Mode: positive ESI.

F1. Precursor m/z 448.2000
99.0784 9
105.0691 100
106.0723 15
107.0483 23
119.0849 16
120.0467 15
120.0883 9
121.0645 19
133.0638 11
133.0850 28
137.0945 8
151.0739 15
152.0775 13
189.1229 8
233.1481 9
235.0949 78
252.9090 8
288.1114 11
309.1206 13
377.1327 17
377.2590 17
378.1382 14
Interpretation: Ion formula probably C24H31O8+. What was isolated is the M+1 isotope of that ion. Confidence 0.75. RT = 586 s

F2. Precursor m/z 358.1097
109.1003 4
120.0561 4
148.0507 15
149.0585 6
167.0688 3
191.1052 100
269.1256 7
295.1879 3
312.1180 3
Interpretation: Candidate ion formulas, none certain: C15H20NO9+, score 0.37. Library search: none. RT = 588 s

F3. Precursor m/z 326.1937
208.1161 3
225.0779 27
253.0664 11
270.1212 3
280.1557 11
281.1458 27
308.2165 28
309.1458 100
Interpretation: Composition C17H28NO5+; not identified further. This scan alone may not settle the call. Much of the strong signal is not assigned to this ion. RT = 594 s

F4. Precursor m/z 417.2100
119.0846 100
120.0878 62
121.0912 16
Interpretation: Low-mass fragments fit 119.0846 C9H11+. Candidate ion formulas, none certain: C21H29N4O5+, score 0.16. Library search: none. RT = 600 s

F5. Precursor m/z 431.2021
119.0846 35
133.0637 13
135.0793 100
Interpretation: Low-mass fragments fit 135.0793 C9H11O+, 119.0846 C9H11+. No formula scored well. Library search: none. RT = 607 s

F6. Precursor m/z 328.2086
98.9834 5
139.0377 31 C7H7O3+
149.0948 8 C10H13O+
181.0480 100
191.1051 7
199.0585 81 C9H11O5+
209.1154 28 C12H17O3+
223.2034 4
265.1785 9 C16H25O3+ (CH5NO2 lost)
310.1855 11
Interpretation: C17H30NO5+; most likely C17H26O5 as [M+NH4]+. No structure assigned. Confidence 0.86. RT = 609 s

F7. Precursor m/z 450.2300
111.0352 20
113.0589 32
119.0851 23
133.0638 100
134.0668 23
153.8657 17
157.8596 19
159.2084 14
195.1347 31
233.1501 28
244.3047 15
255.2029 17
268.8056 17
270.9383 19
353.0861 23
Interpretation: Low-mass fragments fit 119.0851 C9H11+, 113.0589 C6H9O2+. No formula scored well. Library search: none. RT = 613 s

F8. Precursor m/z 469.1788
129.0536 3
133.0638 75 C9H9O+
151.0744 3
169.0461 6 C6H10NaO4+
279.1202 4 C15H19O5+
297.1313 4 C15H21O6+
319.1126 83 C15H20NaO6+
321.1282 9 C15H22NaO6+
469.1810 100 C24H30NaO8+ precursor
Interpretation: C24H30NaO8+; most likely C24H30O8 as [M+Na]+. No structure assigned. Confidence 0.83. RT = 616 s

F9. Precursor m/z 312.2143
123.0429 16 C7H7O2+
161.0946 8 C11H13O+
165.0532 100 C9H9O3+
165.1260 8 C11H17O+
183.0634 22 C9H11O4+
203.1055 6
206.0793 5
239.1261 5 C13H19O4+ (C4H11N lost)
249.1829 9 C16H25O2+ (CH5NO2 lost)
259.1671 5 C17H23O2+ (2 H2O + NH3 lost)
267.1931 42 C16H27O3+ (CH3NO lost)
277.1771 10 C17H25O3+ (H2O + NH3 lost)
Interpretation: C17H30NO4+; most likely C17H26O4 as [M+NH4]+. No structure assigned. Confidence 0.87. RT = 617 s

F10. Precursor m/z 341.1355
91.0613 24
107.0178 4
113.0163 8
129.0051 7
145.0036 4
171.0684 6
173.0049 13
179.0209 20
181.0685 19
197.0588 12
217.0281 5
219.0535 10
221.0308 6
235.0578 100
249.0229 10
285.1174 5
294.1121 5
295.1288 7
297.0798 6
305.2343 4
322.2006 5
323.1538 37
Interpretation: Ion formula probably C20H21O5+. RT = 620 s

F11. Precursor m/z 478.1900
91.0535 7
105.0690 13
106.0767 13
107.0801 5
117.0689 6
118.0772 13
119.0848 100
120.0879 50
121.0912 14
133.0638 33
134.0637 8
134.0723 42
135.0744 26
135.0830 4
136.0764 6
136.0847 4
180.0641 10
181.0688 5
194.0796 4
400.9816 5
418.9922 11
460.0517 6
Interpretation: Low-mass fragments fit 119.0848 C9H11+, 117.0689 C9H9+, 105.0690 C8H9+, 91.0535 C7H7+. No formula scored well. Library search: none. RT = 620 s

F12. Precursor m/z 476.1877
91.0536 4 C7H7+
105.0690 7 C8H9+
106.0769 7
118.0768 11 C9H10+•
119.0846 100 C9H11+
133.0637 16 C9H9O+
134.0715 32 C9H10O+•
135.0792 5 C9H11O+
180.0640 7 C9H10NO3+
Interpretation: Ion formula probably C24H30NO9+. This scan alone may not settle the call. Confidence 0.78. RT = 624 s

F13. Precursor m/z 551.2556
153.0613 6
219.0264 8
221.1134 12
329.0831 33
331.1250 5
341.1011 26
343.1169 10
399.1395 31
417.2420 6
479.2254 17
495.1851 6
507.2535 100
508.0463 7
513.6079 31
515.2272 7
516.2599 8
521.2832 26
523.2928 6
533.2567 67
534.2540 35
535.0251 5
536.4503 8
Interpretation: Ion formula probably C30H40NaO8+. This scan alone may not settle the call. RT = 679 s

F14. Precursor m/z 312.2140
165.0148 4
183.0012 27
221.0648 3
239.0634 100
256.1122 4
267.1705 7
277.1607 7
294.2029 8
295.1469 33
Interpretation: Composition C17H30NO4+; not identified further. This scan alone may not settle the call. Much of the strong signal is not assigned to this ion. RT = 681 s

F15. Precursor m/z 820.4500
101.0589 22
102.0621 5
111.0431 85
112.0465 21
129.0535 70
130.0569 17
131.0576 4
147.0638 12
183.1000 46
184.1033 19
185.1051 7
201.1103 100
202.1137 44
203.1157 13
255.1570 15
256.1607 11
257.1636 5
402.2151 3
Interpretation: Low-mass fragments fit 129.0535 C6H9O3+, 111.0431 C6H7O2+, 101.0589 C5H9O2+. No formula scored well. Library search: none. RT = 687 s

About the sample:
Organism: Homo sapiens
MS platform: LTQ Orbitrap Velos
Preparation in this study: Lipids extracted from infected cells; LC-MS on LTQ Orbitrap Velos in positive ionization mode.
Strain: 2B4
Dose: MOI 5
Treatment: mock infection
Time: 72 h post-infection
Material: cells
Method: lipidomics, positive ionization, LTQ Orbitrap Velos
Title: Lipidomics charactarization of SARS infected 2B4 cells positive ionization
